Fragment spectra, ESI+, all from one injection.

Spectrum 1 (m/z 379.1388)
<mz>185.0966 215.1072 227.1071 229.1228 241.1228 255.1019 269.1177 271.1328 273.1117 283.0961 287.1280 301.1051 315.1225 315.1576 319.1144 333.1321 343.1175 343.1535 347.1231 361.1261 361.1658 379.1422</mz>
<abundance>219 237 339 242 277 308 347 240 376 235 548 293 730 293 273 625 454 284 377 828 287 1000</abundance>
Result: Losses from the precursor: 2 H2O to 343.1175, CH2O2 + H2O to 315.1225. It comes off at 12.1 min.

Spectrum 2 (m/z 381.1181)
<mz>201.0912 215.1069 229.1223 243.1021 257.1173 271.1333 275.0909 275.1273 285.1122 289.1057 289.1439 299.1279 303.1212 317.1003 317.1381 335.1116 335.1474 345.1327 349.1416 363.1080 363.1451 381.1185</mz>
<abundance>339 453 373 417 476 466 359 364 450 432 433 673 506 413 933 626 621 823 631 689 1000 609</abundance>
<assignment>"C13H13O2+" "C14H15O2+" "C15H17O2+" "C15H15O3+" "C16H17O3+" "" "C15H15O5+" "C16H19O4+" "C17H17O4+ (loss of CH4O5)" "" "" "" "" "" "" "" "" "" "" "C18H19O8+ (loss of H2O)" "" "C18H21O9+ precursor"</assignment>
Result: Ion formula probably C18H21O9+. It comes off at 12.1 min.

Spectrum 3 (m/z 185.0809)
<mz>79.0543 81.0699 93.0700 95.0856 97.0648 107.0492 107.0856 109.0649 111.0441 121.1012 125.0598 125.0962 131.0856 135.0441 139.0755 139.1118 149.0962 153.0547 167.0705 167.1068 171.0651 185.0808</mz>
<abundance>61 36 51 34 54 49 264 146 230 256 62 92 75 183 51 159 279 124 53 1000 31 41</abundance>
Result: Composition C9H13O4+; not identified further. Much of the strong signal is not assigned to this ion. It comes off at 12.1 min.

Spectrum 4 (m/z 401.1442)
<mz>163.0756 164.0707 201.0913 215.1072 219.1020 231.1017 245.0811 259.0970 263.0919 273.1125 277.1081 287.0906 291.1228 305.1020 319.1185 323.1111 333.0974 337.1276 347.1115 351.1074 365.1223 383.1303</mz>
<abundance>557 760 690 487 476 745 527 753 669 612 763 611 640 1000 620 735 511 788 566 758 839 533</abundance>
<assignment>"C10H11O2+" "" "C13H13O2+" "C14H15O2+" "C13H15O3+" "C14H15O3+" "" "C15H15O4+" "C14H15O5+" "C16H17O4+" "C15H17O5+" "" "C16H19O5+" "C16H17O6+ (loss of C2H8O4)" "C17H19O6+ (loss of CH6O4)" "" "C17H17O7+ (loss of CH8O3)" "C17H21O7+ (loss of CH2O2 + H2O)" "" "C17H19O8+ (loss of CH6O2)" "" ""</assignment>
Result: Likely formula C18H24O10 ([M+H]+, ion C18H25O10+). It comes off at 12.1 min.

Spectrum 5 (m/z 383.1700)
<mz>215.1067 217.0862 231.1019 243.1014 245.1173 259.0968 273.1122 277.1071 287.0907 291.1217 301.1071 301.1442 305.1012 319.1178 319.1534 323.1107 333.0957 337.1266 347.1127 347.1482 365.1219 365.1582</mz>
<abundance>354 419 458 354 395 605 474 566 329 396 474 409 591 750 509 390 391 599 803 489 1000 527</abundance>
<assignment>"C14H15O2+" "C13H13O3+" "C14H15O3+" "" "C15H17O3+" "" "C16H17O4+" "C15H17O5+" "" "" "C17H17O5+ (loss of C2H10O3)" "C18H21O4+ (loss of CH6O4)" "" "C17H19O6+ (loss of C2H8O2)" "C18H23O5+ (loss of CH2O2 + H2O)" "" "" "" "" "C19H23O6+ (loss of 2 H2O)" "" ""</assignment>
Result: Likely formula C19H26O8 ([M+H]+, ion C19H27O8+). It comes off at 12.2 min.

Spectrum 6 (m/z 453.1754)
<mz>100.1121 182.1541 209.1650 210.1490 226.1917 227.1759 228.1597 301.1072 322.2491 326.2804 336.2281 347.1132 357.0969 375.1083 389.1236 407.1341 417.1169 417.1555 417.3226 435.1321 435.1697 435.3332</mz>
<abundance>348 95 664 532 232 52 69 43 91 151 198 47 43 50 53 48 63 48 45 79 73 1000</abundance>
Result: Ion formula probably C22H29O10+. A better scan would help confirm this. It comes off at 12.2 min.

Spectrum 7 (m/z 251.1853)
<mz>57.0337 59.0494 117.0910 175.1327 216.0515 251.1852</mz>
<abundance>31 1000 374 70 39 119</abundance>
<assignment>"" "C3H7O+" "C6H13O2+" "C9H19O3+ (loss of C3H8O2)" "" "C12H27O5+ precursor"</assignment>
Result: [M+H]+ of C12H26O5; best candidate, uncertain: Tetrapropylene glycol, CC(O)COC(C)COC(C)COC(C)CO. Likely class: Organooxygen compounds. It comes off at 12.2 min.
Structure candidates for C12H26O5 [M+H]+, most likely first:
  Tetrapropylene glycol, CC(O)COC(C)COC(C)COC(C)CO (0.52)
  CC(O)COCC(C)OC(C)COCC(C)O (0.07)
  1-[2-[2-(2-hydroxypropoxy)propoxy]propoxy]propan-2-ol, CC(O)COCC(C)OCC(C)OCC(C)O (0.06)
  3-[3-[3-(3-hydroxypropoxy)propoxy]propoxy]propan-1-ol, OCCCOCCCOCCCOCCCO (0.04)
  not listed (0.31)

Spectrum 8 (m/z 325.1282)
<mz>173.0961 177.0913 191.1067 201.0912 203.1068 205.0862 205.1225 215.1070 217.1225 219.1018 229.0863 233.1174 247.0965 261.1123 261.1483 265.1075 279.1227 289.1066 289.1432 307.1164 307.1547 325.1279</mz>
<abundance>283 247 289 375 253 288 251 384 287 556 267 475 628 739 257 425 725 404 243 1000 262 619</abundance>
<assignment>"C12H13O+" "C11H13O2+" "C12H15O2+" "C13H13O2+" "C13H15O2+" "C12H13O3+" "C13H17O2+" "C14H15O2+" "C14H17O2+" "C13H15O3+" "C14H13O3+ (loss of C2H8O4)" "C14H17O3+ (loss of C2H4O4)" "C14H15O4+ (loss of C2H6O3)" "C15H17O4+ (loss of CH2O2 + H2O)" "" "C14H17O5+ (loss of C2H4O2)" "C15H19O5+ (loss of CH2O2)" "C16H17O5+ (loss of 2 H2O)" "" "" "" "C16H21O7+ precursor"</assignment>
Result: Likely formula C16H20O7 ([M+H]+, ion C16H21O7+). It comes off at 12.2 min.

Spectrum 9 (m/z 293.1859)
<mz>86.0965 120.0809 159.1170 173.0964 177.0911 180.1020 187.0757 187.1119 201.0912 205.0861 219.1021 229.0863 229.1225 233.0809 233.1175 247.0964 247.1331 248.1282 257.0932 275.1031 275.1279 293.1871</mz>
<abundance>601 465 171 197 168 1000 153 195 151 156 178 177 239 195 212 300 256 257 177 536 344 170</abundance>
<assignment>"C5H12N+" "C8H10N+" "C12H15+" "C12H13O+" "C11H13O2+" "C10H14NO2+" "" "C13H15O+" "C13H13O2+ (loss of C3H12N2O)" "C12H13O3+ (loss of C4H12N2)" "C13H15O3+ (loss of C3H10N2)" "" "C15H17O2+ (loss of CH8N2O)" "" "C14H17O3+ (loss of C2H8N2)" "" "C15H19O3+ (loss of CH6N2)" "C14H18NO3+ (loss of C2H7N)" "" "" "" "C16H25N2O3+ precursor"</assignment>
Result: Tentatively COC(=O)C(Cc1ccccc1)NC(=O)C(N)CC(C)C or a related isomer (C16H24N2O3, [M+H]+). It comes off at 12.3 min.
Structure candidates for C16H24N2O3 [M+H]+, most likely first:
  COC(=O)C(Cc1ccccc1)NC(=O)C(N)CC(C)C (0.39)
  not listed (0.61)

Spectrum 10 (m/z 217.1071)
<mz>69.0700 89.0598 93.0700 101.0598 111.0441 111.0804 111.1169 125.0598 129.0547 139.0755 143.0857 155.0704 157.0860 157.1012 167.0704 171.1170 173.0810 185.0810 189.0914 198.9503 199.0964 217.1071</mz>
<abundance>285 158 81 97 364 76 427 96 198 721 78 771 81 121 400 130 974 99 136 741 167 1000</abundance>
<assignment>"C5H9+" "C4H9O2+" "C7H9+" "C5H9O2+" "C6H7O2+" "C7H11O+" "C8H15+" "C7H9O2+ (loss of C3H8O3)" "C6H9O3+ (loss of C4H8O2)" "C8H11O2+ (loss of C2H6O3)" "" "C8H11O3+ (loss of C2H6O2)" "C8H13O3+ (loss of C2H4O2)" "" "C9H11O3+ (loss of CH6O2)" "" "C8H13O4+ (loss of C2H4O)" "C9H13O4+ (loss of CH4O)" "" "" "C10H15O4+ (loss of H2O)" "C10H17O5+ precursor"</assignment>
Result: Ion formula probably C10H17O5+. It comes off at 12.3 min.

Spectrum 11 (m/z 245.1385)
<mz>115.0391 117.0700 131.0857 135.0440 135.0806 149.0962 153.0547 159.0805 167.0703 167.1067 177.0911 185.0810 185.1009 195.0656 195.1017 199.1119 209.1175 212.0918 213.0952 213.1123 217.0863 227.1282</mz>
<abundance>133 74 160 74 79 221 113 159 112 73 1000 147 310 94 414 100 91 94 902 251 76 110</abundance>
<assignment>"C5H7O3+" "C9H9+" "C10H11+" "" "C9H11O+" "C10H13O+ (loss of C2H8O4)" "" "C11H11O+ (loss of CH10O4)" "C9H11O3+ (loss of C3H10O2)" "C10H15O2+ (loss of C2H6O3)" "C11H13O2+ (loss of CH8O3)" "C9H13O4+ (loss of C3H8O)" "" "" "C11H15O3+ (loss of CH6O2)" "" "C12H17O3+ (loss of 2 H2O)" "" "" "C11H17O4+ (loss of CH4O)" "" "C12H19O4+ (loss of H2O)"</assignment>
Result: Likely formula C12H20O5 ([M+H]+, ion C12H21O5+). It comes off at 12.3 min.

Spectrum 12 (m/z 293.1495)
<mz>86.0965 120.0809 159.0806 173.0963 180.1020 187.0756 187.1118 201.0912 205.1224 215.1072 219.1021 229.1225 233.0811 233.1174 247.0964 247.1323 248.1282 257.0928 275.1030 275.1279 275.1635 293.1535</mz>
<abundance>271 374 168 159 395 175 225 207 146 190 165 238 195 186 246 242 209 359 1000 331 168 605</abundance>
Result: Losses from the precursor: CH3NO to 248.1282. Low-mass fragments fit 120.0809 C8H10N+, 86.0965 C5H12N+. It comes off at 12.3 min.

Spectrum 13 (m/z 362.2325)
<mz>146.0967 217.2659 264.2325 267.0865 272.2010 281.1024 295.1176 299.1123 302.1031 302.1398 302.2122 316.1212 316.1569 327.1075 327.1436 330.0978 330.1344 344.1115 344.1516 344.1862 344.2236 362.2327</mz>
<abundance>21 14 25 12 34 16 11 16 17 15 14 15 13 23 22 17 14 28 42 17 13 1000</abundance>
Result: Ion formula probably C21H32NO4+. It comes off at 12.3 min.

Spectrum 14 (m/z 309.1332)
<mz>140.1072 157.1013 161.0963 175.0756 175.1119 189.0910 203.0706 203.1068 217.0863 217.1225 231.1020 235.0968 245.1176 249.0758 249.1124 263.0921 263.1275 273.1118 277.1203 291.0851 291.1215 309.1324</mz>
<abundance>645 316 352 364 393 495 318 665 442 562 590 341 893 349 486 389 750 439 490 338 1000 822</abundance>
<assignment>"" "C12H13+" "C11H13O+" "C11H11O2+" "C12H15O+" "C12H13O2+" "C12H11O3+" "C13H15O2+" "C13H13O3+ (loss of C3H8O3)" "C14H17O2+ (loss of C2H4O4)" "C14H15O3+ (loss of C2H6O3)" "C13H15O4+ (loss of C3H6O2)" "C15H17O3+ (loss of CH2O2 + H2O)" "C13H13O5+ (loss of C3H8O)" "C14H17O4+ (loss of C2H4O2)" "C14H15O5+ (loss of C2H6O)" "C15H19O4+ (loss of CH2O2)" "C16H17O4+ (loss of 2 H2O)" "" "" "" "C16H21O6+ precursor"</assignment>
Result: Likely formula C16H20O6 ([M+H]+, ion C16H21O6+). It comes off at 12.3 min.

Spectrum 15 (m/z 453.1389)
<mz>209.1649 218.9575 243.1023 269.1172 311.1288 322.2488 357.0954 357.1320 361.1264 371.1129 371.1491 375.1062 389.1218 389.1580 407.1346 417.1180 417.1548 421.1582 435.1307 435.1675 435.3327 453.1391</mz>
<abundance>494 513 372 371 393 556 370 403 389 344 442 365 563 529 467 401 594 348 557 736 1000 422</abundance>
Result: Likely formula C21H24O11 ([M+H]+, ion C21H25O11+). It comes off at 12.3 min.

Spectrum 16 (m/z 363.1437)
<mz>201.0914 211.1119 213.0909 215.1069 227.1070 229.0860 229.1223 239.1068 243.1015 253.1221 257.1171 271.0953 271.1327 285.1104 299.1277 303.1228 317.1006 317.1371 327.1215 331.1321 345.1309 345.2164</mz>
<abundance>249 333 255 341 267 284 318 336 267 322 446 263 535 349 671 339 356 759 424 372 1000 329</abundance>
<assignment>"C13H13O2+" "C15H15O+" "C14H13O2+" "C14H15O2+" "C15H15O2+" "C14H13O3+" "C15H17O2+" "C16H15O2+" "C15H15O3+" "C17H17O2+" "C16H17O3+" "" "C17H19O3+ (loss of C2H4O4)" "" "C18H19O4+ (loss of CH2O2 + H2O)" "C17H19O5+ (loss of C2H4O2)" "" "" "" "" "" ""</assignment>
Result: Likely formula C19H22O7 ([M+H]+, ion C19H23O7+). It comes off at 12.4 min.
Structure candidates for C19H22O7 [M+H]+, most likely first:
  Nagilactone C, CC(C)c1oc(=O)cc2c1C(O)C1OC(=O)C3(C)C(O)C4OC4C2(C)C13 (0.11)
  not listed (0.89)

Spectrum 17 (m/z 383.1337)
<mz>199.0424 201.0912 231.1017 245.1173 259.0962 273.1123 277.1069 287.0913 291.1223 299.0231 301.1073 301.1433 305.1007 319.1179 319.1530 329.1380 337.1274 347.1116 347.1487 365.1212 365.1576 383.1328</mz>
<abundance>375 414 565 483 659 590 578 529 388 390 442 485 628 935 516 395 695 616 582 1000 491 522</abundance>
<assignment>"" "C13H13O2+" "C14H15O3+" "C15H17O3+" "C15H15O4+" "C16H17O4+" "C15H17O5+" "C16H15O5+ (loss of C2H8O4)" "C16H19O5+ (loss of C2H4O4)" "" "C17H17O5+ (loss of CH6O4)" "" "" "C17H19O6+ (loss of CH2O2 + H2O)" "" "" "" "" "" "" "" "C18H23O9+ precursor"</assignment>
Result: Likely formula C18H22O9 ([M+H]+, ion C18H23O9+). It comes off at 12.4 min.

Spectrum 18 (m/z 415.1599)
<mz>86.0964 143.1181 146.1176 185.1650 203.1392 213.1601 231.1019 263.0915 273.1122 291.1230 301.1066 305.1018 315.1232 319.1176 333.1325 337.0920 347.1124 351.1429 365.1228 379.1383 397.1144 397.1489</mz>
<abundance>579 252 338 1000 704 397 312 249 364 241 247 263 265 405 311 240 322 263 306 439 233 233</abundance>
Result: Losses from the precursor: H2O to 397.1489, 2 H2O to 379.1383, CH2O2 + H2O to 351.1429. Low-mass fragments fit 146.1176 C7H16NO2+, 143.1181 C7H15N2O+, 86.0964 C5H12N+. It comes off at 12.4 min.

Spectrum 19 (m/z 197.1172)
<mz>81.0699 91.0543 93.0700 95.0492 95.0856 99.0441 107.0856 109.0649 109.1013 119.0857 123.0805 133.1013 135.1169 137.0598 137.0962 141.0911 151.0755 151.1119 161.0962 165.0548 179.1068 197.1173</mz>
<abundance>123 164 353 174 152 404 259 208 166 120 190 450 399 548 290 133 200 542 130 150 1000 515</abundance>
<assignment>"C6H9+" "C7H7+" "C7H9+" "C6H7O+" "C7H11+" "C5H7O2+ (loss of C6H10O)" "C8H11+ (loss of C3H6O3)" "C7H9O+ (loss of C4H8O2)" "C8H13+ (loss of C3H4O3)" "C9H11+ (loss of C2H6O3)" "C8H11O+ (loss of C3H6O2)" "C10H13+ (loss of CH2O2 + H2O)" "C10H15+ (loss of CH2O3)" "C8H9O2+ (loss of C3H8O)" "C9H13O+ (loss of C2H4O2)" "C8H13O2+ (loss of C3H4O)" "C9H11O2+ (loss of C2H6O)" "C10H15O+ (loss of CH2O2)" "C11H13O+ (loss of 2 H2O)" "" "C11H15O2+ (loss of H2O)" "C11H17O3+ precursor"</assignment>
Result: [M+H]+ of C11H16O3; best candidate, uncertain: Loliolide, CC1(C)CC(O)CC2(C)OC(=O)C=C12. It comes off at 12.4 min.
Structure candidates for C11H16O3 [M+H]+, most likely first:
  Loliolide, CC1(C)CC(O)CC2(C)OC(=O)C=C12 (0.61)
  not listed (0.39)

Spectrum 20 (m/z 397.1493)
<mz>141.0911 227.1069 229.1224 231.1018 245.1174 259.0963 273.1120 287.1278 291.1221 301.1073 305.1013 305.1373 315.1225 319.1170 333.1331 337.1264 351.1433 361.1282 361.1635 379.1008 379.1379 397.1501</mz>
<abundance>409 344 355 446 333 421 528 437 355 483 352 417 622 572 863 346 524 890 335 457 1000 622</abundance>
<assignment>"C8H13O2+" "C15H15O2+" "C15H17O2+" "C14H15O3+" "C15H17O3+" "C15H15O4+" "C16H17O4+" "C17H19O4+" "C16H19O5+" "C17H17O5+ (loss of C2H8O4)" "C16H17O6+ (loss of C3H8O3)" "" "C18H19O5+ (loss of CH6O4)" "C17H19O6+ (loss of C2H6O3)" "C18H21O6+ (loss of CH2O2 + H2O)" "" "C18H23O7+ (loss of CH2O2)" "C19H21O7+ (loss of 2 H2O)" "" "" "" "C19H25O9+ precursor"</assignment>
Result: Likely formula C19H24O9 ([M+H]+, ion C19H25O9+). It comes off at 12.4 min.

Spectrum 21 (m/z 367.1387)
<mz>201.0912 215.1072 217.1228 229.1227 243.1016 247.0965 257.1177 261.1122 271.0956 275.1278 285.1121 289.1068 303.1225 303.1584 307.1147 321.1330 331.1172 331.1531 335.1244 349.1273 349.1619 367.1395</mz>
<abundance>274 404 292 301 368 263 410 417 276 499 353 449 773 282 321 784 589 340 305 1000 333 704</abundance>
<assignment>"C13H13O2+" "C14H15O2+" "C14H17O2+" "C15H17O2+" "C15H15O3+" "C14H15O4+" "C16H17O3+" "C15H17O4+" "" "C16H19O4+ (loss of C2H4O4)" "C17H17O4+ (loss of CH6O4)" "C16H17O5+ (loss of C2H6O3)" "C17H19O5+ (loss of CH2O2 + H2O)" "" "" "C17H21O6+ (loss of CH2O2)" "C18H19O6+ (loss of 2 H2O)" "" "" "" "" "C18H23O8+ precursor"</assignment>
Result: Likely formula C18H22O8 ([M+H]+, ion C18H23O8+). It comes off at 12.4 min.

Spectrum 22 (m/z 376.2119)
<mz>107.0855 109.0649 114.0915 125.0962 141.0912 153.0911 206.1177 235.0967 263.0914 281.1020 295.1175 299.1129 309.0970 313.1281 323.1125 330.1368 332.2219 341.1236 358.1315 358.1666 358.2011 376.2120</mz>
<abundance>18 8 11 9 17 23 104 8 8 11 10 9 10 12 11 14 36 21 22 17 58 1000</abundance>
<assignment>"C8H11+" "C7H9O+" "C6H12NO+" "C8H13O+" "C8H13O2+" "C9H13O2+" "C12H16NO2+" "C13H15O4+" "C14H15O5+" "" "" "" "" "" "" "" "C20H30NO3+ (loss of CO2)" "" "" "" "C21H28NO4+ (loss of H2O)" "C21H30NO5+ precursor"</assignment>
Result: Likely formula C21H29NO5 ([M+H]+, ion C21H30NO5+). It comes off at 12.5 min.

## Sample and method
Listed for the study as a whole: Synechococcus, environmental samples
Instrument: Q Exactive HF
Preparation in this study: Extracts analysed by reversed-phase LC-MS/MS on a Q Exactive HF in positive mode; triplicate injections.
Method: positive mode LC-MS/MS, Q Exactive HF
Material: marine dissolved organic matter
Study: DOM Interlab-LCMS 2021 - Lab24
